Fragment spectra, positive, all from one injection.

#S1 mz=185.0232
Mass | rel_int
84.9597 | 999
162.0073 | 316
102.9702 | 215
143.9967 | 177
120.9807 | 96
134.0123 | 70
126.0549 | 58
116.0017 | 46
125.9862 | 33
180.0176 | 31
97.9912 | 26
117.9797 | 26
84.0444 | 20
Likely calcium adduct ion: CaC5H9N2O3+. Retention time: 342 s.

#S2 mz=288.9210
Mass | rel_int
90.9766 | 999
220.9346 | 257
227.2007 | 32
Likely inorganic or metal-containing ion. This scan alone may not settle the call. Retention time: 341 s.

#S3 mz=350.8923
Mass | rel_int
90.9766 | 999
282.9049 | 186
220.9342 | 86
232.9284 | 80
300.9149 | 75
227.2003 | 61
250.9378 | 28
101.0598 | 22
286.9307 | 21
Likely inorganic or metal-containing ion. Retention time: 347 s.

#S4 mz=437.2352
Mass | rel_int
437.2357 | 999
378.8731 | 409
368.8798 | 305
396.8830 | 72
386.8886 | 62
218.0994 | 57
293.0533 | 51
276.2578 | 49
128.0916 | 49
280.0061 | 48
Composition C18H38NaO10+; not identified further. Another ion of the same compound would help confirm this. Retention time: 352 s.

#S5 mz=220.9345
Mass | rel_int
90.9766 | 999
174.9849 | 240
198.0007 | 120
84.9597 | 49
Likely inorganic or metal-containing ion. This scan alone may not settle the call. Retention time: 339 s.

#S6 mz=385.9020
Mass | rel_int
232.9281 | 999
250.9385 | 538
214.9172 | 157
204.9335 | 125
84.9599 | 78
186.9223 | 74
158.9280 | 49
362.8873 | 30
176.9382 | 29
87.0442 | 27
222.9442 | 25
Likely inorganic or metal-containing ion. Retention time: 355 s.

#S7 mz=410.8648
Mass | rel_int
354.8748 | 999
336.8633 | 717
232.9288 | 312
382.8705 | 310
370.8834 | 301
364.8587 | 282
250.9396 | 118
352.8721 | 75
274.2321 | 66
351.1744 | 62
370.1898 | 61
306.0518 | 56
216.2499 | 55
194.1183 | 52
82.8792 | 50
Likely inorganic or metal-containing ion. Retention time: 344 s.

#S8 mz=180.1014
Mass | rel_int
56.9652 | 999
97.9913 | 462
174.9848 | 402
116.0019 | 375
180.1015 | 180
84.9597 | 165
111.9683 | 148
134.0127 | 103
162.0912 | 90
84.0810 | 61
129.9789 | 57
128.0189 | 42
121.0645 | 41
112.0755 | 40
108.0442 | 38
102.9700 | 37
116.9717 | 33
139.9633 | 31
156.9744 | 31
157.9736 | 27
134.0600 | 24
Best ion formula, uncertain: C10H14NO2+. Much of the strong signal is not assigned to this ion. Retention time: 339 s.

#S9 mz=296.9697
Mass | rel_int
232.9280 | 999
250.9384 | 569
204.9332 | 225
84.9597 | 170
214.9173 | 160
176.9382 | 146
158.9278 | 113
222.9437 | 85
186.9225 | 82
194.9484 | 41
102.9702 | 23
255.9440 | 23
Likely inorganic or metal-containing ion. Retention time: 355 s.

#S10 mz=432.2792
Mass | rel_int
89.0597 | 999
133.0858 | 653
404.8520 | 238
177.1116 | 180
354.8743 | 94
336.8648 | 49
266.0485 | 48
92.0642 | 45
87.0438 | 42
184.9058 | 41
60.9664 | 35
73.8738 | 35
Likely Nonaethylene glycol, OCCOCCOCCOCCOCCOCCOCCOCCOCCO (C18H38O10, [M+NH4]+). Likely class: Organooxygen compounds. Retention time: 342 s.
Possible structures for C18H38O10 [M+NH4]+ (probability): Nonaethylene glycol, OCCOCCOCCOCCOCCOCCOCCOCCOCCO: 84%; not listed: 16%
Fragment ions: 177.1116: C8H17O4+; 133.0858: C6H13O3+; 89.0597: C4H9O2+; 87.0438: C4H7O2+

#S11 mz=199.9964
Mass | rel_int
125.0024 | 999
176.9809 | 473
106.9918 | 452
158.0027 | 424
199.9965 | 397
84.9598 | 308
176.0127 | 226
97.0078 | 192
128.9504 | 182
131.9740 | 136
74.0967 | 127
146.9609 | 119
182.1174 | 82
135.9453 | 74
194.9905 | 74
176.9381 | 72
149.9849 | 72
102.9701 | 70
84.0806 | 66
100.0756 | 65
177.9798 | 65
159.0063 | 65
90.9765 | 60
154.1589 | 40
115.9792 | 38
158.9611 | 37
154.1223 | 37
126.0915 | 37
Formula: undetermined. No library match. Retention time: 346 s.

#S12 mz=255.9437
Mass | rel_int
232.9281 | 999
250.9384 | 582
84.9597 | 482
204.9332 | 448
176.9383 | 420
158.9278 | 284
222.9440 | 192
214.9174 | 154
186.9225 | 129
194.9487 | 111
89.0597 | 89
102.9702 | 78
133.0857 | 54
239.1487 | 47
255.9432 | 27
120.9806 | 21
Likely inorganic or metal-containing ion. Retention time: 338 s.

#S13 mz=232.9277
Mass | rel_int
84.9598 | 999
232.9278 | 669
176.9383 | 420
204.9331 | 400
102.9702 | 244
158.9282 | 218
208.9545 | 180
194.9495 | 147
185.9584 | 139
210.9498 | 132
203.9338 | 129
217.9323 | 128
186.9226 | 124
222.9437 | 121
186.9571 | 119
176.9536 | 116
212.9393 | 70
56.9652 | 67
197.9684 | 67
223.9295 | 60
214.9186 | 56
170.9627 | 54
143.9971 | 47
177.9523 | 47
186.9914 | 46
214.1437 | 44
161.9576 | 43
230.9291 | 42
Likely inorganic or metal-containing ion. Retention time: 347 s.

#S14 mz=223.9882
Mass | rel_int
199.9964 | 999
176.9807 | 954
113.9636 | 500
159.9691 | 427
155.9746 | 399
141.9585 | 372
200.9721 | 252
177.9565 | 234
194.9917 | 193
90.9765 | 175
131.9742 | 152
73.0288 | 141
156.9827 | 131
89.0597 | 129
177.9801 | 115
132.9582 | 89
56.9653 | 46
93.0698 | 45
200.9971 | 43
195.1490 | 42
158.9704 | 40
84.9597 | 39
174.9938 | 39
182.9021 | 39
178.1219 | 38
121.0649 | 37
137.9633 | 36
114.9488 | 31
Likely inorganic or metal-containing ion. Retention time: 354 s.

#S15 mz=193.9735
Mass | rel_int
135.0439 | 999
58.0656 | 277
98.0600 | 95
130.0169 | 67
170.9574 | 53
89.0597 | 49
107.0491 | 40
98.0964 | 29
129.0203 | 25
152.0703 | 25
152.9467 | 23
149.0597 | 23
Formula: undetermined. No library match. Retention time: 345 s.

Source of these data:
Acquired on: Q Exactive
Study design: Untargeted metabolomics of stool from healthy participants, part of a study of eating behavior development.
Run type: blank
Method: C18 RP-UHPLC, Q Exactive, positive mode
Project: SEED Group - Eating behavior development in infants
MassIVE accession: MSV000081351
